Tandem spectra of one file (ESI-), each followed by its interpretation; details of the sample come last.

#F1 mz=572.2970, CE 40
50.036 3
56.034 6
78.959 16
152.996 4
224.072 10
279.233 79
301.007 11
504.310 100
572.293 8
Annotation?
Best ion formula, uncertain: C26H48NNaO9P-. This ion alone may not settle the call. Observed at 9.3 min.

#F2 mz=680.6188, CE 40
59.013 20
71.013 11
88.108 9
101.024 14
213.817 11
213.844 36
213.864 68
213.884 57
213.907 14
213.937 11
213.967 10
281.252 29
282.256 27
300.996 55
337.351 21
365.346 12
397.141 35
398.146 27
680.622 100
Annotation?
Formula: undetermined. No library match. The spectrum may be mixed. Observed at 9.3 min.

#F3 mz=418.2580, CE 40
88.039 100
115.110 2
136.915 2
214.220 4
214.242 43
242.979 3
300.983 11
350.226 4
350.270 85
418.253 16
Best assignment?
Best ion formula, uncertain: C22H37NNaO5-. This ion alone may not settle the call. Observed at 9.2 min.

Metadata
Organism or sample type: Triticum aestivum
Mass spectrometer: Thermo Q Exactive HF-X Orbitrap
Material: grain
Method: negative polarity, C18
Extract: 80% methanol
Strain: Zhoumai 22
Sample metadata: sample source: wheat grains; cultivar: ZM22
Project: Comparative untargeted metabolomics analysis the wheat grains in cultivars zhengmai 7698 and zhoumai 22
Accession: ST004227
